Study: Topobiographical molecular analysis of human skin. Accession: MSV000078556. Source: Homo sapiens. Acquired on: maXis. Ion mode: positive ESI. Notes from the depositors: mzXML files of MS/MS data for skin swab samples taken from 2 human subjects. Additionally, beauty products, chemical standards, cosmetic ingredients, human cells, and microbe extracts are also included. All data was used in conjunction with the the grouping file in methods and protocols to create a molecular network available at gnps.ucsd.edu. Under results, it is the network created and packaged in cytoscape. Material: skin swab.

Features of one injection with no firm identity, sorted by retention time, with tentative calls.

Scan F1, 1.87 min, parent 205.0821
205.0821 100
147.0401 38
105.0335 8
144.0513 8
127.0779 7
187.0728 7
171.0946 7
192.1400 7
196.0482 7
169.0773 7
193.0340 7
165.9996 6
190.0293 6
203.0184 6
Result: The ion is C10H14NaO3+. This ion alone may not settle the call.

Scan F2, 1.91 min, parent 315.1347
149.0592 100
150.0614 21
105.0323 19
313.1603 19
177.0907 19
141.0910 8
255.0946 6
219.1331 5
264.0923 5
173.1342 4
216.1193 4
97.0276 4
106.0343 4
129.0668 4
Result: Best ion formula, uncertain: C17H19N2O4+.
Fragment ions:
  177.0907 = C11H13O2+
  149.0592 = C9H9O2+
  141.0910 = C8H13O2+
  129.0668 = C5H9N2O2+
  105.0323 = C7H5O+
  97.0276 = C5H5O2+

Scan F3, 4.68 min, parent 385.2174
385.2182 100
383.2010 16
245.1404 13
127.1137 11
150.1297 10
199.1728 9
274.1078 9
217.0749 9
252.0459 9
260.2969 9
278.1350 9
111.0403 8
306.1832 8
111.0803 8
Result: The ion is C18H34NaO7+. This ion alone may not settle the call.

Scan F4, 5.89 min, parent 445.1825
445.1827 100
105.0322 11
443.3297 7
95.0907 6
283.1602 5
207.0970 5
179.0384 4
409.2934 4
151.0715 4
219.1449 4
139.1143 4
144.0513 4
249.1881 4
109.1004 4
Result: Best ion formula, uncertain: C22H30NaO8+. This ion alone may not settle the call.

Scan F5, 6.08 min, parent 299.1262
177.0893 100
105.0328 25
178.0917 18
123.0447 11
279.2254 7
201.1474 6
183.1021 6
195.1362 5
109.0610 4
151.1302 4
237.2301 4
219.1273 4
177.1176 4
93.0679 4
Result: Likely formula C18H18O4 ([M+H]+, ion C18H19O4+). Likely class: Benzene and substituted derivatives. This scan alone may not settle the call.
Fragment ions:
  183.1021 = C10H15O3+
  177.0893 = C11H13O2+
  123.0447 = C7H7O2+
  105.0328 = C7H5O+
Candidates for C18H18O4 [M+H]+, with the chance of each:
  4-benzoyloxybutyl benzoate, O=C(OCCCCOC(=O)c1ccccc1)c1ccccc1, p=0.14
  3-benzoyloxybutyl benzoate, CC(CCOC(=O)c1ccccc1)OC(=O)c1ccccc1, p=0.07
  3-benzoyloxybutan-2-yl benzoate, CC(OC(=O)c1ccccc1)C(C)OC(=O)c1ccccc1, p=0.04
  2-benzoyloxybutyl benzoate, CCC(COC(=O)c1ccccc1)OC(=O)c1ccccc1, p=0.04
  other, p=0.71

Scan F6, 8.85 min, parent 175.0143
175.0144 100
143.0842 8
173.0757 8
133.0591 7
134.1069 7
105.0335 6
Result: The ion is C6H8O4P+. This scan alone may not settle the call.

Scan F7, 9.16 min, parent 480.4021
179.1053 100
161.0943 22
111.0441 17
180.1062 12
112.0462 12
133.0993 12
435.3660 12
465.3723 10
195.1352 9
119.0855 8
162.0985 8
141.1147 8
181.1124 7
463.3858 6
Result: Best ion formula, uncertain: C29H54NO4+.
Fragment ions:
  195.1352 = C12H19O2+
  179.1053 = C11H15O2+
  161.0943 = C11H13O+
  133.0993 = C10H13+
  119.0855 = C9H11+
  111.0441 = C6H7O2+

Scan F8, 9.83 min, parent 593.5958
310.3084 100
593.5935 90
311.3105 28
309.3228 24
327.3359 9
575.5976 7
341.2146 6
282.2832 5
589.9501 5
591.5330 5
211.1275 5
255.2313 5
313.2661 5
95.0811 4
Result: Best ion formula, uncertain: C38H77N2O2+.
Fragment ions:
  593.5935 = C38H77N2O2+ precursor
  327.3359 = C20H43N2O+
  310.3084 = C20H40NO+
  309.3228 = C20H41N2+
  255.2313 = C16H31O2+
Candidates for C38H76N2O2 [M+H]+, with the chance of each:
  CCCCCCCCCCCCCCCCCC(=O)NCCNC(=O)CCCCCCCCCCCCCCCCC, p=0.44
  other, p=0.56
